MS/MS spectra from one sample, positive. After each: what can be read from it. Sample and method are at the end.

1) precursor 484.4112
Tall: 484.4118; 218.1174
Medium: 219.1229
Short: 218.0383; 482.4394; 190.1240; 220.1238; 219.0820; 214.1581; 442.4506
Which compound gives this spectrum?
Tentative formulas, best first: C32H54NO2+ (79% of fragment height). Observed at 632 s.

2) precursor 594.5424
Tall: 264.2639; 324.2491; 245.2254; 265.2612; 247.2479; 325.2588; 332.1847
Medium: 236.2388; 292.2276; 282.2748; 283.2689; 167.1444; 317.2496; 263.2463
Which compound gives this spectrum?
Tentative composition C37H72NO4+. Some main peaks are unassigned, so the spectrum may be mixed. Observed at 641 s.

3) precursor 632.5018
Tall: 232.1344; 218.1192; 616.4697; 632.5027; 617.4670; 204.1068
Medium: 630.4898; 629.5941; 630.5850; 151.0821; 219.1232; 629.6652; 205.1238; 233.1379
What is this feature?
Tentative formulas, best first: C35H71NO6P+ (70% of fragment height). Observed at 656 s.

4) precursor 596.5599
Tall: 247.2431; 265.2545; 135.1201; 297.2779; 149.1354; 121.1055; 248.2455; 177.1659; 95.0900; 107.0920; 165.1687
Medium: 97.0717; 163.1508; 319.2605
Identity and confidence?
Ion C37H74NO4+, likely [M+NH4]+ of C37H70O4; structure open. Some main peaks are unassigned, so the spectrum may be mixed. Observed at 670 s.

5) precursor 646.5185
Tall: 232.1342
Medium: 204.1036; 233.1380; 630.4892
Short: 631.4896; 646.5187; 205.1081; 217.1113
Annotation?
Tentative formulas, best first: C36H73NO6P+ (95% of fragment height). Observed at 681 s.

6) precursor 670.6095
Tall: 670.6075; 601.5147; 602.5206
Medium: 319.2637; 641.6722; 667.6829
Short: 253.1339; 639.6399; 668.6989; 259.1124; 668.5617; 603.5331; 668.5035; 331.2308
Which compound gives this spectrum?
Tentative composition C44H80NO3+. This scan alone may not settle the call. Observed at 686 s.

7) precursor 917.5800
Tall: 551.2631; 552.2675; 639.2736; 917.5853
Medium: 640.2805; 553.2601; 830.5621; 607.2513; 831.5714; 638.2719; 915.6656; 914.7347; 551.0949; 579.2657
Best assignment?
Tentative composition C56H77N4O7+. Confidence 0.68. Observed at 689 s.
Fragment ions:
- 551.2631: C33H35N4O4+
- 552.2675: C30H38N3O7+
- 607.2513: C35H35N4O6+
- 831.5714: C53H75N4O4+ (C3H2O3 lost)
- 917.5853: C56H77N4O7+ (precursor)
Chance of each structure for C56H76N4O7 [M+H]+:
- C=Cc1c(C)c2cc3nc(c4c5nc(cc6[nH]c(cc1[nH]2)c(C)c6CC)C(C)=C5C(=O)OC4(OC)C(=O)OC)C(CCC(=O)OCC=C(C)CCCC(C)CCCC(C)CCCC(C)C)C3C, p=16%
- C=Cc1c2[nH]c(c1C)C=C1N=C(C(=C(O)C(=O)OC)C3=NC(=CC4=NC(=C2)C(C)=C4CC)C(C)=C3C(=O)OC)C(CCC(=O)OCC=C(C)CCCC(C)CCCC(C)CCCC(C)C)C1C, p=6%
- not listed, p=78%

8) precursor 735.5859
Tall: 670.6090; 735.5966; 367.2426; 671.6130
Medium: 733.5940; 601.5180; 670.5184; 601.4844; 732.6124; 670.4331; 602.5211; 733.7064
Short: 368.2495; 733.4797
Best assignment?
Tentative composition C46H80NaO5+. This scan alone may not settle the call. Observed at 692 s.

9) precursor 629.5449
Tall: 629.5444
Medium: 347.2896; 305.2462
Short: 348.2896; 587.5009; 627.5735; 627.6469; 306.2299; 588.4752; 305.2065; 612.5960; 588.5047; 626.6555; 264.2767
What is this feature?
Neutral losses: C3H6 to 587.5009. Tentative formulas, best first: C36H73N2O6+ (61% of fragment height). Observed at 712 s.

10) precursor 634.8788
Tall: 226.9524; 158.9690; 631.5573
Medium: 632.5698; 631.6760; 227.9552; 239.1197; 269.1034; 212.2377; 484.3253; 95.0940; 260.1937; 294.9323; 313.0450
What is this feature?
Reads as inorganic or metal-containing ion. Confidence 0.80. Observed at 723 s.

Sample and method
Source given for the study: animalia
Acquired on: maXis
Preparation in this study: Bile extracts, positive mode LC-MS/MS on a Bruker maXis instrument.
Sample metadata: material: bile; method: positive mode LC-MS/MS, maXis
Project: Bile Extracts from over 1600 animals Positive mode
